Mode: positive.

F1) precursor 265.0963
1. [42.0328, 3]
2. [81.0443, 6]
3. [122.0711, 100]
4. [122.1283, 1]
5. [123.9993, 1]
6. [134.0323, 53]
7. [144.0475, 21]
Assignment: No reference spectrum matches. Tentative formulas, best first: C8H17N4O4S+ (92% of fragment height). Fragments with one fitting formula: 81.0443 C4H5N2+. Retention time: 86 s.

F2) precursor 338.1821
1. [60.0552, 51]
2. [70.0648, 100] [C4H8N+]
3. [70.0968, 2]
4. [71.0485, 2]
5. [87.0905, 3]
6. [97.0746, 7]
7. [98.0587, 2]
8. [107.0482, 2]
9. [112.0857, 23] [C5H10N3+]
10. [114.1049, 3]
11. [115.0864, 6] [C5H11N2O+]
12. [116.0710, 3]
13. [130.0948, 2]
14. [136.0760, 22] [C8H10NO+]
15. [140.0806, 15] [C6H10N3O+]
16. [147.0440, 3]
17. [156.0651, 3]
18. [157.1082, 10] [C6H13N4O+]
19. [158.0925, 14] [C6H12N3O2+]
20. [165.0509, 2]
21. [170.0922, 2]
22. [175.1183, 100] [C6H15N4O2+]
23. [175.1880, 2]
24. [205.1345, 2]
25. [206.0912, 7] [C10H12N3O2+]
26. [232.1457, 2]
27. [258.1236, 4]
28. [261.1227, 3]
29. [262.1074, 2]
30. [275.1522, 5]
31. [278.1497, 13] [C14H20N3O3+ (loss of CH4N2O)]
32. [279.1332, 28] [C14H19N2O4+ (loss of CH5N3)]
33. [296.1599, 3]
34. [304.1288, 5]
35. [321.1553, 65] [C15H21N4O4+ (loss of NH3)]
36. [338.1828, 99] [C15H24N5O4+ (precursor)]
Assignment: Tentatively Arginyltyrosine, N=C(N)NCCCC(N)C(=O)NC(Cc1ccc(O)cc1)C(=O)O or a related isomer (C15H23N5O4, [M+H]+). (p = 0.51). Retention time: 93 s.
Chance of each structure for C15H23N5O4 [M+H]+: Arginyltyrosine, N=C(N)NCCCC(N)C(=O)NC(Cc1ccc(O)cc1)C(=O)O (13%) | Kyotorphin, N=C(N)NCCCC(NC(=O)C(N)Cc1ccc(O)cc1)C(=O)O (10%) | none of these (77%)

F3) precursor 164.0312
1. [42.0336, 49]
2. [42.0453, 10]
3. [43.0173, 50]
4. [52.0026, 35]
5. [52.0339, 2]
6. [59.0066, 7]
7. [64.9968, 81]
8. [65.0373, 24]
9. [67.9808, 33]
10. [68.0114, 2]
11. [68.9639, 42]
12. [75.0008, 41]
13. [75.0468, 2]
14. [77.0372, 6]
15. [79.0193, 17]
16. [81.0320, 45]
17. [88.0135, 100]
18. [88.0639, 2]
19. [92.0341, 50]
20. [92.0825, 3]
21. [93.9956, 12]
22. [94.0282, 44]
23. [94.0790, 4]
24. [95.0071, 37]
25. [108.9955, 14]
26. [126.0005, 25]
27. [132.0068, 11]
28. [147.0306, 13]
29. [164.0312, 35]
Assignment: Composition C6H7NNaO3+; not identified further. This ion alone may not settle the call. Retention time: 128 s.

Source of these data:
Organism: Aspergillus section Flavi
MS platform: Agilent Quadrupole Time-of-Flight LC/MS
Medium: Czapek yeast agar (CYA)
Material: agar culture plugs
Extract: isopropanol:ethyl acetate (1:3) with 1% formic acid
Time: 7 days
Dataset: Chemodiversity in Aspergillus section Flavi
